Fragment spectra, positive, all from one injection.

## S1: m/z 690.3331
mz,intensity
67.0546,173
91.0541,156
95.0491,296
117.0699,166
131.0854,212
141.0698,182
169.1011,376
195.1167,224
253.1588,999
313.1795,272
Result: Ion C32H52NO15+, likely [M+NH4]+ of C32H48O15; structure open. Confidence 0.82. It comes off at 5.3 min.
Peaks: 67.0546 = C5H7+ | 91.0541 = C7H7+ | 95.0491 = C6H7O+ | 117.0699 = C9H9+ | 131.0854 = C10H11+ | 141.0698 = C11H9+ | 169.1011 = C13H13+ | 195.1167 = C15H15+ | 253.1588 = C18H21O+ | 313.1795 = C20H25O3+

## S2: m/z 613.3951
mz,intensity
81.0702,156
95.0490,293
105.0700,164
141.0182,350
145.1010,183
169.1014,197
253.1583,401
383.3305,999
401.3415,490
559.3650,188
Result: Ion formula probably C33H57O10+. Class: Steroids and steroid derivatives. Confidence 0.82. It comes off at 5.3 min.
Peaks: 81.0702 = C6H9+ | 95.0490 = C6H7O+ | 105.0700 = C8H9+ | 141.0182 = C6H5O4+ | 145.1010 = C11H13+ | 169.1014 = C13H13+ | 253.1583 = C18H21O+ | 383.3305 = C27H43O+ | 401.3415 = C27H45O2+

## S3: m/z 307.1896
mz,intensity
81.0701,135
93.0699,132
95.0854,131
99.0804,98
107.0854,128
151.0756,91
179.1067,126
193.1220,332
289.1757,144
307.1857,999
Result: Low-mass fragments fit 151.0756 C9H11O2+, 107.0854 C8H11+, 99.0804 C6H11O+, 95.0854 C7H11+, 93.0699 C7H9+, 81.0701 C6H9+. No confident formula. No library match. It comes off at 5.3 min.

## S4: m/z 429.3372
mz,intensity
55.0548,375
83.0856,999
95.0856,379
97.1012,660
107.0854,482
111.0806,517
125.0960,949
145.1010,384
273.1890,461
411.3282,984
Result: Low-mass fragments fit 145.1010 C11H13+, 125.0960 C8H13O+, 111.0806 C7H11O+, 107.0854 C8H11+, 97.1012 C7H13+, 95.0856 C7H11+, 83.0856 C6H11+. No confident formula. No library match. It comes off at 5.3 min.

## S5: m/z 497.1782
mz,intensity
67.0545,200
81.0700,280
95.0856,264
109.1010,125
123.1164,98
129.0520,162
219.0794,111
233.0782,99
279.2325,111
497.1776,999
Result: Ion formula probably C25H30NaO9+. Confidence 0.76. It comes off at 5.3 min.
Peaks: 67.0545 = C5H7+ | 81.0700 = C6H9+ | 95.0856 = C7H11+ | 109.1010 = C8H13+ | 123.1164 = C9H15+ | 129.0520 = C4H10NaO3+ | 233.0782 = C11H14NaO4+ | 497.1776 = precursor

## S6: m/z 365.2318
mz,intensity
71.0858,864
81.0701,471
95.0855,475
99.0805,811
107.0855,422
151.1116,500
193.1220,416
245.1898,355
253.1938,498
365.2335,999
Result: Ion formula probably C21H33O5+. A better scan would help confirm this. Confidence 0.78. It comes off at 5.4 min.
Peaks: 71.0858 = C5H11+ | 81.0701 = C6H9+ | 95.0855 = C7H11+ | 99.0805 = C6H11O+ | 107.0855 = C8H11+ | 151.1116 = C10H15O+ | 193.1220 = C12H17O2+ | 245.1898 = C17H25O+ | 365.2335 = precursor

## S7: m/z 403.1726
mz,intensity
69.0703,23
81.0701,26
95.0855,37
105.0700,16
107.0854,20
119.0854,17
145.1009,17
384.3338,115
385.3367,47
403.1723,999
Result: Ion formula probably C20H28NaO7+. Confidence 0.80. It comes off at 5.4 min.
Peaks: 69.0703 = C5H9+ | 81.0701 = C6H9+ | 95.0855 = C7H11+ | 105.0700 = C8H9+ | 107.0854 = C8H11+ | 119.0854 = C9H11+ | 145.1009 = C11H13+ | 403.1723 = precursor

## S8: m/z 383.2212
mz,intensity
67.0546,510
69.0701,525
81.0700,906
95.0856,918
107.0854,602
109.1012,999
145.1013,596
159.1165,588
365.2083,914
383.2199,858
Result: Ion formula probably C24H31O4+. A better scan would help confirm this. Confidence 0.80. It comes off at 5.4 min.
Peaks: 67.0546 = C5H7+ | 69.0701 = C5H9+ | 81.0700 = C6H9+ | 95.0856 = C7H11+ | 107.0854 = C8H11+ | 109.1012 = C8H13+ | 145.1013 = C11H13+ | 159.1165 = C12H15+ | 383.2199 = precursor

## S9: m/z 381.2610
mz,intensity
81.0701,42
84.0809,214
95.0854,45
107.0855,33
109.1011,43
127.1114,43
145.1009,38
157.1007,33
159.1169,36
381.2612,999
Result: Low-mass fragments fit 159.1169 C12H15+, 157.1007 C12H13+, 145.1009 C11H13+, 127.1114 C8H15O+, 109.1011 C8H13+, 107.0855 C8H11+, 95.0854 C7H11+, 84.0809 C5H10N+, 81.0701 C6H9+. Possible markers: 84.0809 (lysine or pipecolate immonium). No confident formula. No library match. It comes off at 5.4 min.

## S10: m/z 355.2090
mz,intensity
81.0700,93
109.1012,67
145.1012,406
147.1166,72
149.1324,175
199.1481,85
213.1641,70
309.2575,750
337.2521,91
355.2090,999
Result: Low-mass fragments fit 149.1324 C11H17+, 147.1166 C11H15+, 145.1012 C11H13+, 109.1012 C8H13+, 81.0700 C6H9+. No confident formula. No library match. It comes off at 5.4 min.

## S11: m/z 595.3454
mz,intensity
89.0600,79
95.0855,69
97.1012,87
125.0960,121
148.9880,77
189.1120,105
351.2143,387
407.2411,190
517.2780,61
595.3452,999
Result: Ion C30H52NaO10+, likely [M+Na]+ of C30H52O10; structure open. A better scan would help confirm this. Confidence 0.90. It comes off at 5.4 min.
Peaks: 89.0600 = C4H9O2+ | 95.0855 = C7H11+ | 97.1012 = C7H13+ | 125.0960 = C8H13O+ | 189.1120 = C9H17O4+ | 351.2143 = C18H32NaO5+ | 407.2411 = C21H36NaO6+ | 595.3452 = precursor

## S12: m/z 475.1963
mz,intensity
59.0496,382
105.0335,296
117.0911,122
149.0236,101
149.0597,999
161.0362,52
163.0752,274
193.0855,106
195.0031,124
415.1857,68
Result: Ion C25H31O9+, likely [M+H]+ of C25H30O9; structure open. A better scan would help confirm this. Confidence 0.72. It comes off at 5.5 min.
Structure candidates for C25H30O9 [M+H]+, most likely first: O=C(OCCOCCOCCOCCOCCOC(=O)c1ccccc1)C(=O)c1ccccc1 0.12 | other 0.88
Peaks: 59.0496 = C3H7O+ | 105.0335 = C7H5O+ | 117.0911 = C6H13O2+ | 149.0236 = C8H5O3+ | 149.0597 = C9H9O2+ | 163.0752 = C10H11O2+ | 193.0855 = C11H13O3+

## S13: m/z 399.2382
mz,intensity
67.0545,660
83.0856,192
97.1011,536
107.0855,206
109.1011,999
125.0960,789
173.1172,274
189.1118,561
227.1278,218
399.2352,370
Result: Tentative formulas, best first: C21H35O7+ (100% of fragment height). If C21H35O7+: fragments: 227.1278 C12H19O4+, 189.1118 C9H17O4+, 173.1172 C9H17O3+, 125.0960 C8H13O+, 109.1011 C8H13+, 107.0855 C8H11+, 97.1011 C7H13+, 83.0856 C6H11+, 67.0545 C5H7+. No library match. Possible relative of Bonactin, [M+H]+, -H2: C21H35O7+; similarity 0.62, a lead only. It comes off at 5.5 min.

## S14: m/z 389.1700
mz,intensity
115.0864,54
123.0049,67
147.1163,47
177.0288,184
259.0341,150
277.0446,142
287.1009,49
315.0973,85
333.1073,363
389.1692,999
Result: Ion C16H31NaO7P+, likely [M+Na]+ of C16H31O7P; structure open. A better scan would help confirm this. Confidence 0.84. It comes off at 5.5 min.
Peaks: 123.0049 = C4H4NaO3+ | 147.1163 = C11H15+ | 177.0288 = C4H11NaO4P+ | 259.0341 = C8H13NaO6P+ | 277.0446 = C8H15NaO7P+ | 287.1009 = C11H21NaO5P+ | 315.0973 = C12H21NaO6P+ | 333.1073 = C12H23NaO7P+ | 389.1692 = precursor

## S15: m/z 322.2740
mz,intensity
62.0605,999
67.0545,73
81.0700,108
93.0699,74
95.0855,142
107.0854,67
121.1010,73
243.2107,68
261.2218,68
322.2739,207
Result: A weak lead: NAE 18:3, C20H35NO2, [M+H]+. Confidence 0.98. It comes off at 5.5 min.
Peaks: 62.0605 = C2H8NO+ | 67.0545 = C5H7+ | 81.0700 = C6H9+ | 93.0699 = C7H9+ | 95.0855 = C7H11+ | 107.0854 = C8H11+ | 121.1010 = C9H13+ | 243.2107 = C18H27+ | 261.2218 = C18H29O+ | 322.2739 = precursor

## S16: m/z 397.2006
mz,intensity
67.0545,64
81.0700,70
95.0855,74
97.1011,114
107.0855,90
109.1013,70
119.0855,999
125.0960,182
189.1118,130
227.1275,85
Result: Composition C24H29O5+; not identified further. A better scan would help confirm this. Confidence 0.94. It comes off at 5.6 min.
Structure candidates for C24H30O6 [M+H-H2O]+, most likely first: Dimethyldibenzylidene sorbitol, Cc1ccc(C2OC3COC(c4ccc(C)c(C)c4)OC3C(C(O)CO)O2)cc1C 0.17 | Cc1ccc(C)c(C2OC3COC(c4cc(C)ccc4C)OC3C(C(O)CO)O2)c1 0.06 | other 0.77
Peaks: 67.0545 = C5H7+ | 81.0700 = C6H9+ | 95.0855 = C7H11+ | 97.1011 = C7H13+ | 107.0855 = C8H11+ | 109.1013 = C8H13+ | 119.0855 = C9H11+ | 125.0960 = C8H13O+ | 189.1118 = C9H17O4+ | 227.1275 = C12H19O4+

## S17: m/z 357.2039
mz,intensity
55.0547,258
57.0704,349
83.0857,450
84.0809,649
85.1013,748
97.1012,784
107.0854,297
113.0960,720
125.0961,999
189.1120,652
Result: Low-mass fragments fit 125.0961 C8H13O+, 113.0960 C7H13O+, 107.0854 C8H11+, 97.1012 C7H13+, 85.1013 C6H13+, 84.0809 C5H10N+, 83.0857 C6H11+, 57.0704 C4H9+, 55.0547 C4H7+. Possible markers: 84.0809 (lysine or pipecolate immonium). No confident formula. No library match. It comes off at 5.6 min.

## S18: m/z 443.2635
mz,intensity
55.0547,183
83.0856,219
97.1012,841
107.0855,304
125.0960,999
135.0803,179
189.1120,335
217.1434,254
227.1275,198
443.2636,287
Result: Ion formula probably C23H39O8+. Confidence 0.78. It comes off at 5.6 min.
Peaks: 55.0547 = C4H7+ | 83.0856 = C6H11+ | 97.1012 = C7H13+ | 107.0855 = C8H11+ | 125.0960 = C8H13O+ | 135.0803 = C9H11O+ | 189.1120 = C9H17O4+ | 217.1434 = C11H21O4+ | 227.1275 = C12H19O4+ | 443.2636 = precursor

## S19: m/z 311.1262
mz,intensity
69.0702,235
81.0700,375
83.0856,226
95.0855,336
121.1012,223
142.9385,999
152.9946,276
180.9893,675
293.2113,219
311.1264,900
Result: Low-mass fragments fit 121.1012 C9H13+, 95.0855 C7H11+, 83.0856 C6H11+, 81.0700 C6H9+, 69.0702 C5H9+. No confident formula. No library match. It comes off at 5.6 min.

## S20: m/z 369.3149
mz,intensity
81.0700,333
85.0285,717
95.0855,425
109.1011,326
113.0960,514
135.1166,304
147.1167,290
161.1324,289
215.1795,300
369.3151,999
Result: Composition C26H41O+; not identified further. Class: Steroids and steroid derivatives. Confidence 1.00. It comes off at 5.7 min.
Peaks: 81.0700 = C6H9+ | 95.0855 = C7H11+ | 109.1011 = C8H13+ | 113.0960 = C7H13O+ | 135.1166 = C10H15+ | 147.1167 = C11H15+ | 161.1324 = C12H17+ | 215.1795 = C16H23+ | 369.3151 = precursor

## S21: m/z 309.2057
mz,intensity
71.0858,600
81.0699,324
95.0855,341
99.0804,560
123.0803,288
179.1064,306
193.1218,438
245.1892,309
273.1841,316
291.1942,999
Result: Composition C18H29O4+; not identified further. Confidence 1.00. It comes off at 5.8 min.
Peaks: 71.0858 = C5H11+ | 81.0699 = C6H9+ | 95.0855 = C7H11+ | 99.0804 = C6H11O+ | 123.0803 = C8H11O+ | 179.1064 = C11H15O2+ | 193.1218 = C12H17O2+ | 245.1892 = C17H25O+ | 273.1841 = C18H25O2+

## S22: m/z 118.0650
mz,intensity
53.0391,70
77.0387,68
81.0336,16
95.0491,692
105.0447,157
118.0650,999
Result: Ion formula probably C8H8N+. It comes off at 5.8 min.

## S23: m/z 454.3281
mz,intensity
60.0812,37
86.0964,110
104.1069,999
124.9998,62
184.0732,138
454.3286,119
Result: Likely the lipid LPC O-14:0 (C22H48NO6P, [M+H]+). Confidence 0.81. It comes off at 5.8 min.
Peaks: 86.0964 = C5H12N+ | 104.1069 = C5H14NO+ | 124.9998 = C2H6O4P+ | 184.0732 = C5H15NO4P+ | 454.3286 = precursor

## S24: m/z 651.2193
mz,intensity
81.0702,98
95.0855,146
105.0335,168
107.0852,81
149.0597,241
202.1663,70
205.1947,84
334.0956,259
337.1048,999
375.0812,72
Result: Ion formula probably C36H36NaO10+. A better scan would help confirm this. Confidence 0.70. It comes off at 5.8 min.
Peaks: 81.0702 = C6H9+ | 95.0855 = C7H11+ | 105.0335 = C7H5O+ | 107.0852 = C8H11+ | 149.0597 = C9H9O2+ | 205.1947 = C15H25+ | 334.0956 = C22H15NaO2+• | 337.1048 = C18H18NaO5+

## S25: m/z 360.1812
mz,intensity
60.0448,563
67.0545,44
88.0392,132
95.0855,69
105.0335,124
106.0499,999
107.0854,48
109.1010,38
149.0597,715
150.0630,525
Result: Low-mass fragments fit 106.0499 C3H8NO3+, 95.0855 C7H11+, 88.0392 C3H6NO2+, 60.0448 C2H6NO+. Tentative formulas, best first: C20H26NO5+ (72% of fragment height). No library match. It comes off at 5.9 min.

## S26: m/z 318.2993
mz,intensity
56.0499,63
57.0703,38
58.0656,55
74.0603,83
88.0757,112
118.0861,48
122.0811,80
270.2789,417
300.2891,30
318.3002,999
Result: [M+H]+ of C18H39NO3; a weak lead is N,N-bis(2-hydroxyethyl)tetradecan-1-amine oxide, CCCCCCCCCCCCCC[N+]([O-])(CCO)CCO or something close to it. Class: Organonitrogen compounds. Confidence 0.68. It comes off at 5.9 min.
Structure candidates for C18H39NO3 [M+H]+, most likely first: N,N-bis(2-hydroxyethyl)tetradecan-1-amine oxide, CCCCCCCCCCCCCC[N+]([O-])(CCO)CCO 0.68 | other 0.32
Peaks: 56.0499 = C3H6N+ | 57.0703 = C4H9+ | 58.0656 = C3H8N+ | 74.0603 = C3H8NO+ | 88.0757 = C4H10NO+ | 118.0861 = C5H12NO2+ | 122.0811 = C4H12NO3+ | 270.2789 = C17H36NO+ | 300.2891 = C18H38NO2+ | 318.3002 = precursor

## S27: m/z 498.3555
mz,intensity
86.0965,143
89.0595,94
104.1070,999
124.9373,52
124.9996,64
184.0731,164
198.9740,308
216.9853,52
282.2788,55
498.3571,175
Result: Ion C24H53NO7P+, likely [M+H]+ of C24H52NO7P; structure open. Class: Glycerophospholipids. Confidence 0.93. It comes off at 5.9 min.
Structure candidates for C24H52NO7P [M+H]+, most likely first: 1-O-(1-hydroxyhexadecyl)-glycero-3-phosphocholine, CCCCCCCCCCCCCCCC(O)OCC(O)COP(=O)([O-])OCC[N+](C)(C)C 0.30 | CCCCCCCCCCCCCCC(O)COCC(O)COP(=O)([O-])OCC[N+](C)(C)C (in silico) 0.03 | other 0.67
Peaks: 86.0965 = C5H12N+ | 104.1070 = C5H14NO+ | 124.9996 = C2H6O4P+ | 184.0731 = C5H15NO4P+ | 282.2788 = C18H36NO+ | 498.3571 = precursor

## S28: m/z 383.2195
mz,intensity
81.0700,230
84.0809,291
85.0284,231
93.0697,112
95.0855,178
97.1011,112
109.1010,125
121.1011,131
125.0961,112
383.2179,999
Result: Low-mass fragments fit 125.0961 C8H13O+, 121.1011 C9H13+, 109.1010 C8H13+, 97.1011 C7H13+, 95.0855 C7H11+, 93.0697 C7H9+, 85.0284 C4H5O2+, 84.0809 C5H10N+, 81.0700 C6H9+. Possible markers: 84.0809 (lysine or pipecolate immonium). No confident formula. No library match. It comes off at 5.9 min.

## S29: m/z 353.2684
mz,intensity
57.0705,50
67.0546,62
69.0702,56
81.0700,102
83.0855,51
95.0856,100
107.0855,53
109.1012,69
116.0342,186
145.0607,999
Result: Ion formula probably C21H37O4+. Some main peaks are unassigned, so the spectrum may be mixed. It comes off at 6.0 min.

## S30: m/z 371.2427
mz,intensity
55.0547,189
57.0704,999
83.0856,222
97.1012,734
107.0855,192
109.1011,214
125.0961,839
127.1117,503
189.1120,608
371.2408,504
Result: Ion formula probably C20H35O6+. Confidence 0.88. It comes off at 6.0 min.
Peaks: 55.0547 = C4H7+ | 57.0704 = C4H9+ | 83.0856 = C6H11+ | 97.1012 = C7H13+ | 107.0855 = C8H11+ | 109.1011 = C8H13+ | 125.0961 = C8H13O+ | 127.1117 = C8H15O+ | 189.1120 = C9H17O4+ | 371.2408 = precursor

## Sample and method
Source given for the study: environmental samples
Instrument: Q Exactive
Study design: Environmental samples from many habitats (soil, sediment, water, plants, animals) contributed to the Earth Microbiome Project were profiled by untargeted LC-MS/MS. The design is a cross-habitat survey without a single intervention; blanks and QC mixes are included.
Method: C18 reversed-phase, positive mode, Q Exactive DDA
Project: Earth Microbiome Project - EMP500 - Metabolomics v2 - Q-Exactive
